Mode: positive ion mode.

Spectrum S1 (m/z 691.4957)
133.088[5]; 144.076[7]; 166.090[4]; 177.113[5] [C8H17O4+]; 188.104[3]; 221.139[8] [C10H21O5+]; 254.141[3]; 311.296[10] [C20H39O2+]; 312.300[5]; 377.211[3]; 657.366[3]; 691.495[100] [C35H72NaO11+ precursor]
ID: Ion C35H72NaO11+, likely [M+Na]+ of C35H72O11; structure open. This scan alone may not settle the call. (p = 0.75). Retention time: 589 s.
Chance of each structure for C35H72O11 [M+Na]+: CCCCCCCCCCCCCCCOCCOCCOCCOCCOCCOCCOCCOCCOCCOCCO, p=0.32 | CCCCCCCCCCCCCOCCOCCOCCOCCOCCOCCOCCOCCOCCOCCOCC, p=0.06 | CCCCCCCCCCCCOCC(C)OCC(C)OCC(C)OCCOCCOCCOCCOCCOCCOCCO, p=0.03 | something else, p=0.59

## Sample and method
Source given for the study: Homo sapiens
Instrument: maXis
Run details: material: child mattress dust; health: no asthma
Data set: Mattress Dust
